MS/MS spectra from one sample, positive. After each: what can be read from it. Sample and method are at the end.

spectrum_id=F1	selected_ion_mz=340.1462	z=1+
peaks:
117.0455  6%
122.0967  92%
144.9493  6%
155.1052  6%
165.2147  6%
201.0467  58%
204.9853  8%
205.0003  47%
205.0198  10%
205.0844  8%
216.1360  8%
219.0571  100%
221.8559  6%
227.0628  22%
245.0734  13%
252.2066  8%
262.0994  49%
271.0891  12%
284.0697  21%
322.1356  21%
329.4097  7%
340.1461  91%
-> Losses from the precursor: H2O to 322.1356, C6H6 to 262.0994. Formula candidates: C20H23NO2P+ 0.85; C21H23ClNO+ 0.12. Top candidate: [M+H]+ of C20H22NO2P. Under C20H23NO2P+: peaks explained: 271.0891 C16H16O2P+, 262.0994 C14H17NO2P+, 245.0734 C14H14O2P+, 219.0571 C12H12O2P+. Eluted at 551 s.

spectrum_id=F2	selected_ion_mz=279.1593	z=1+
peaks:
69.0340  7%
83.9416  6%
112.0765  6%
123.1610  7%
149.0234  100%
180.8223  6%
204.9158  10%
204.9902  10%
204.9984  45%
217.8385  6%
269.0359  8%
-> Ion C16H23O4+, likely [M+H]+ of C16H22O4; structure open. Class: Benzene and substituted derivatives. This scan alone may not settle the call. Estimated probability 0.90. Eluted at 680 s.
Annotated peaks: 69.0340 C4H5O+
Candidates for C16H22O4 [M+H]+, with the chance of each: 27% Dibutyl phthalate, CCCCOC(=O)c1ccccc1C(=O)OCCCC; 9% Diisobutyl phthalate, CC(C)COC(=O)c1ccccc1C(=O)OCC(C)C; 3% di-sec-butyl phthalate, CCC(C)OC(=O)c1ccccc1C(=O)OC(C)CC; 3% MEHP, CCCCC(CC)COC(=O)c1ccccc1C(=O)O; 58% not listed

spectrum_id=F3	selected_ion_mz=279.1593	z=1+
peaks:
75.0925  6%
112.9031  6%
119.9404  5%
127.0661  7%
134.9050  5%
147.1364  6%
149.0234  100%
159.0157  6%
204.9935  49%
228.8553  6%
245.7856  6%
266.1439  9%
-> Best ion formula, uncertain: C16H23O4+. Class: Benzene and substituted derivatives. This scan alone may not settle the call. Estimated probability 0.90. Eluted at 713 s.

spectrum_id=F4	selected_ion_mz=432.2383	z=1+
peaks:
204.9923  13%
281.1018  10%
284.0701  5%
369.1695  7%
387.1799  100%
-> Losses from the precursor: C2H7N to 387.1799. Formula candidates: C24H34NO6+ 0.21. Eluted at 720 s.

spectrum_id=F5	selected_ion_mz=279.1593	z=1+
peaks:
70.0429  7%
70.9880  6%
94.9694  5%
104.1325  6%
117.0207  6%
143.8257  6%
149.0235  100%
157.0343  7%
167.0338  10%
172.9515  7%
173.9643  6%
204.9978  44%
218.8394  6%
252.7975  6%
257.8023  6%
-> Ion C16H23O4+, likely [M+H]+ of C16H22O4; structure open. Class: Benzene and substituted derivatives. This scan alone may not settle the call. Estimated probability 0.78. Eluted at 748 s.
Annotated peaks: 167.0338 C8H7O4+ loss of C8H16
Candidates for C16H22O4 [M+H]+, with the chance of each: 13% Dibutyl phthalate, CCCCOC(=O)c1ccccc1C(=O)OCCCC; 3% Octyl hydrogen phthalate, CCCCCCCCOC(=O)c1ccccc1C(=O)O; 84% not listed

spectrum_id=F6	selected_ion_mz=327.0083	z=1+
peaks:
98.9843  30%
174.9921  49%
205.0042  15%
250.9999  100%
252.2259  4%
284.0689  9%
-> Best ion formula, uncertain: C9H19Cl3O4P+. Class: Organic phosphoric acids and derivatives. Estimated probability 0.64. Eluted at 808 s.
Candidates for C9H18Cl3O4P [M+H]+, with the chance of each: 7% Tris(1-chloro-2-propyl)phosphate, CC(CCl)OP(=O)(OC(C)CCl)OC(C)CCl; 3% Tris(3-chloropropyl) phosphate, O=P(OCCCCl)(OCCCCl)OCCCCl; 90% not listed

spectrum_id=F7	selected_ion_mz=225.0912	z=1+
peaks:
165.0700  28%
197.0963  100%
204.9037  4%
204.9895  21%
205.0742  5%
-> Losses from the precursor: CO to 197.0963, C2H4O2 to 165.0700. Formula candidates: C15H13O2+ 0.54. Top candidate: [M+H]+ of C15H12O2. Under C15H13O2+: peaks explained: 197.0963 C14H13O+, 165.0700 C13H9+. Eluted at 950 s.

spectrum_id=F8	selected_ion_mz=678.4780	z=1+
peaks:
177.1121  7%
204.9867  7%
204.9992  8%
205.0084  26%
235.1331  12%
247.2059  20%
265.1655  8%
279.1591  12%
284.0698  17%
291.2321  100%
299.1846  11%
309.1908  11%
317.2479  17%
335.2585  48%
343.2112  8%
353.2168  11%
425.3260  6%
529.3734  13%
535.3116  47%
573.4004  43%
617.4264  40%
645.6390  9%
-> Best ion formula, uncertain: C35H68NO11+. Class: Benzene and substituted derivatives. Estimated probability 0.70. Eluted at 1406 s.
Annotated peaks: 617.4264 C33H61O10+ loss of C2H7NO; 573.4004 C31H57O9+ loss of C4H11NO2; 535.3116 C26H47O11+ loss of C9H21N; 529.3734 C29H53O8+ loss of C6H15NO3; 425.3260 C25H45O5+; 353.2168 C16H33O8+; 343.2112 C18H31O6+; 335.2585 C21H35O3+; 317.2479 C21H33O2+; 309.1908 C14H29O7+; 299.1846 C16H27O5+; 291.2321 C19H31O2+; 279.1591 C16H23O4+; 265.1655 C12H25O6+; 247.2059 C17H27O+; 235.1331 C14H19O3+; 177.1121 C8H17O4+
Candidates for C35H64O11 [M+NH4]+, with the chance of each: 17% CCCCCCCCCc1ccc(OCCOCCOCCOCCOCCOCCOCCOCCOCCOCCO)cc1; 7% CCCCCCC(C)(C)c1ccc(OCCOCCOCCOCCOCCOCCOCCOCCOCCOCCO)cc1; 76% not listed

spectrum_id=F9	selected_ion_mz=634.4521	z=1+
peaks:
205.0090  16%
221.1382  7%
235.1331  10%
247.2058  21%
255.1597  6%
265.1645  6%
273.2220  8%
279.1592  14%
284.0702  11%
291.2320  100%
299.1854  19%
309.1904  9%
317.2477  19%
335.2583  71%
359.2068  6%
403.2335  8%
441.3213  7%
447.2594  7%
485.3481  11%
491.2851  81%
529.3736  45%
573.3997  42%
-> [M+NH4]+ of C33H60O10; a weak lead is Nonoxynol-9, CCCCCCCCCc1ccc(OCCOCCOCCOCCOCCOCCOCCOCCOCCO)cc1 or something close to it. Estimated probability 0.54. Eluted at 1408 s.
Annotated peaks: 573.3997 C31H57O9+ loss of C2H7NO; 529.3736 C29H53O8+ loss of C4H11NO2; 491.2851 C24H43O10+ loss of C9H21N; 485.3481 C27H49O7+ loss of C6H15NO3; 447.2594 C22H39O9+ loss of C11H25NO; 441.3213 C25H45O6+ loss of C8H19NO4; 403.2335 C20H35O8+; 359.2068 C18H31O7+; 335.2583 C21H35O3+; 317.2477 C21H33O2+; 309.1904 C14H29O7+; 299.1854 C16H27O5+; 291.2320 C19H31O2+; 279.1592 C16H23O4+; 273.2220 C19H29O+; 265.1645 C12H25O6+; 255.1597 C14H23O4+; 247.2058 C17H27O+; 235.1331 C14H19O3+; 221.1382 C10H21O5+

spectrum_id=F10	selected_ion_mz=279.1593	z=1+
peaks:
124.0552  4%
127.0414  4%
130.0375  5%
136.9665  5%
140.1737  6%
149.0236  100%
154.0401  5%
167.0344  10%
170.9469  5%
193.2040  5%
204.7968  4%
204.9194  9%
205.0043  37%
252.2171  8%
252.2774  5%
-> Best ion formula, uncertain: C16H23O4+. Class: Benzene and substituted derivatives. This scan alone may not settle the call. Estimated probability 0.70. Eluted at 1413 s.
Annotated peaks: 167.0344 C8H7O4+ loss of C8H16

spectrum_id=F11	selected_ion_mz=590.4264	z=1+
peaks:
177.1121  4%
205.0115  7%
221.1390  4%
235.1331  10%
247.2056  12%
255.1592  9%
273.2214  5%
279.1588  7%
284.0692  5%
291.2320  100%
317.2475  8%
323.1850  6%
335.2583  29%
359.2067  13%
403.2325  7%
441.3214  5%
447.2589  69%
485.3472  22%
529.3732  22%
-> Formula candidates: C31H60NO9+ 0.46. Eluted at 1417 s.

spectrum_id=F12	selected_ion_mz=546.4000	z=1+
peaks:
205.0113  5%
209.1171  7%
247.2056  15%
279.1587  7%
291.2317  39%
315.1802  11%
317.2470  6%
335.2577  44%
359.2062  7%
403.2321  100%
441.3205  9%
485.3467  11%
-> Best ion formula, uncertain: C29H56NO8+. Estimated probability 0.57. Eluted at 1428 s.
Annotated peaks: 485.3467 C27H49O7+ loss of C2H7NO; 441.3205 C25H45O6+ loss of C4H11NO2; 403.2321 C20H35O8+ loss of C9H21N; 359.2062 C18H31O7+ loss of C11H25NO; 315.1802 C16H27O6+; 291.2317 C19H31O2+; 279.1587 C16H23O4+; 247.2056 C17H27O+; 209.1171 C12H17O3+
Candidates for C29H52O8 [M+NH4]+, with the chance of each: 38% CCCCCCCCCc1ccc(OCCOCCOCCOCCOCCOCCOCCO)cc1; 62% not listed

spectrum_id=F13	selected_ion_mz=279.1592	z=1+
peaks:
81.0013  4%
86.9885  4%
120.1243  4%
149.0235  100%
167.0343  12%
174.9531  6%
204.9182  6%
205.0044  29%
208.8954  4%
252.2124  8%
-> Formula candidates: C16H23O4+ 0.18. Eluted at 1446 s.

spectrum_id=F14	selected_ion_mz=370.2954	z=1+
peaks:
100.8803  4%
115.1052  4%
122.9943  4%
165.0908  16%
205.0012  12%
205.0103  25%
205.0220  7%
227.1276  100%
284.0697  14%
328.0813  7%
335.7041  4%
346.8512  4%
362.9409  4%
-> Formula candidates: C21H40NO4+ 0.18. Eluted at 1456 s.

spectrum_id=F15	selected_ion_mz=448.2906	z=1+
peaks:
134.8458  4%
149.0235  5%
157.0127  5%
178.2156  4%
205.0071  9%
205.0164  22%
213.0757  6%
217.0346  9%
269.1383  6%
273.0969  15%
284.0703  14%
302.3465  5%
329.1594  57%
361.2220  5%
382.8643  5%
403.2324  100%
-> Losses from the precursor: C2H7N to 403.2324. Formula candidates: C22H42NO8+ 0.13. Eluted at 1551 s.

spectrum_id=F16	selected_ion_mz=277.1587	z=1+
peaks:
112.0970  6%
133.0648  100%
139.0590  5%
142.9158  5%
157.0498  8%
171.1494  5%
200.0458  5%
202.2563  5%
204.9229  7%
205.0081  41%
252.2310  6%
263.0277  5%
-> Small ions: 171.1494 C9H19N2O+. Eluted at 1622 s.

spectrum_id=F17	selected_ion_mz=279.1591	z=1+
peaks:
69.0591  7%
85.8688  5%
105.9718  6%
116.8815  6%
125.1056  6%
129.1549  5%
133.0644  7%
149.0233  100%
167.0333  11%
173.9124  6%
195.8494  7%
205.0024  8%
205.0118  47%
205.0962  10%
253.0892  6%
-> Ion C16H23O4+, likely [M+H]+ of C16H22O4; structure open. Class: Benzene and substituted derivatives. Estimated probability 0.71. Eluted at 1649 s.
Annotated peaks: 167.0333 C8H7O4+ loss of C8H16; 133.0644 C9H9O+ loss of C7H14O3
Candidates for C16H22O4 [M+H]+, with the chance of each: 6% Dibutyl phthalate, CCCCOC(=O)c1ccccc1C(=O)OCCCC; 4% Diisobutyl phthalate, CC(C)COC(=O)c1ccccc1C(=O)OCC(C)C; 90% not listed

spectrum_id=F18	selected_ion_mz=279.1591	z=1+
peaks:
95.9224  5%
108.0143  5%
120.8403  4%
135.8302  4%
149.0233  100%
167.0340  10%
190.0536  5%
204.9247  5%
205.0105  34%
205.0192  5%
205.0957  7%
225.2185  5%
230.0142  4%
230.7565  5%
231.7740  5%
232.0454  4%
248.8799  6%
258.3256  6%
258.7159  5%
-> Ion C16H23O4+, likely [M+H]+ of C16H22O4; structure open. Class: Benzene and substituted derivatives. Estimated probability 0.71. Eluted at 1685 s.
Annotated peaks: 167.0340 C8H7O4+ loss of C8H16

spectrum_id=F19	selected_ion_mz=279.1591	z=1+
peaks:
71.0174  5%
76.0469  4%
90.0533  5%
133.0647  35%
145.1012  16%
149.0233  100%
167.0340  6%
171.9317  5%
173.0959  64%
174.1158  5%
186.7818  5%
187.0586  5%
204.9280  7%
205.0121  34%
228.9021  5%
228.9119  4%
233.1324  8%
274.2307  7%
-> Best ion formula, uncertain: C16H23O4+. Class: Benzene and substituted derivatives. Estimated probability 0.90. Eluted at 1750 s.
Annotated peaks: 173.0959 C12H13O+ loss of C4H10O3; 167.0340 C8H7O4+ loss of C8H16; 145.1012 C11H13+ loss of C5H10O4; 133.0647 C9H9O+ loss of C7H14O3
Candidates for C16H22O4 [M+H]+, with the chance of each: 11% Diisobutyl phthalate, CC(C)COC(=O)c1ccccc1C(=O)OCC(C)C; 4% Octyl hydrogen phthalate, CCCCCCCCOC(=O)c1ccccc1C(=O)O; 85% not listed

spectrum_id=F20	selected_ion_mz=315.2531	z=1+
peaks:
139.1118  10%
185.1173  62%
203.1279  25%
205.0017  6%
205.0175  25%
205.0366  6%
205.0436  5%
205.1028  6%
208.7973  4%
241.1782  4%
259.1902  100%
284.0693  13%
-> [M+H]+ of C18H34O4; a weak lead is Dibutyl sebacate, CCCCOC(=O)CCCCCCCCC(=O)OCCCC or something close to it. Class: Fatty Acyls. This scan alone may not settle the call. Estimated probability 0.58. Eluted at 1818 s.
Annotated peaks: 259.1902 C14H27O4+ loss of C4H8; 203.1279 C10H19O4+ loss of C8H16; 185.1173 C10H17O3+ loss of C8H18O; 139.1118 C9H15O+ loss of C9H20O3
Candidates for C18H34O4 [M+H]+, with the chance of each: 37% Dibutyl sebacate, CCCCOC(=O)CCCCCCCCC(=O)OCCCC; 4% bis(2-methylpropyl) decanedioate, CC(C)COC(=O)CCCCCCCCC(=O)OCC(C)C; 59% not listed

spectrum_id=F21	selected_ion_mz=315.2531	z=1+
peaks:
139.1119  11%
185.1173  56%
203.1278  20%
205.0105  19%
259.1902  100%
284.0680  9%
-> Tentatively Dibutyl sebacate, CCCCOC(=O)CCCCCCCCC(=O)OCCCC (C18H34O4, [M+H]+). Class: Fatty Acyls. Estimated probability 0.63. Eluted at 1819 s.
Annotated peaks: 259.1902 C14H27O4+ loss of C4H8; 203.1278 C10H19O4+ loss of C8H16; 185.1173 C10H17O3+ loss of C8H18O; 139.1119 C9H15O+ loss of C9H20O3
Candidates for C18H34O4 [M+H]+, with the chance of each: 63% Dibutyl sebacate, CCCCOC(=O)CCCCCCCCC(=O)OCCCC; 37% not listed

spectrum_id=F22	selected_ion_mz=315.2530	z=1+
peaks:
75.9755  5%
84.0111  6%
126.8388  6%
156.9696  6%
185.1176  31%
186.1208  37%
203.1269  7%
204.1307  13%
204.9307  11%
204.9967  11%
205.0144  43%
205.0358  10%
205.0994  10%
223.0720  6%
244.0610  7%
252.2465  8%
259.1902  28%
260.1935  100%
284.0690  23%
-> Composition C18H35O4+; not identified further. Much of the strong signal is not assigned to this ion. Eluted at 1824 s.

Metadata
Organism: Chlorella sorokiniana
Instrument: LTQ Orbitrap
Run details: extract: ethyl acetate; material: culture
Dataset: Thesis - Chapter 3: Extraction Solvent
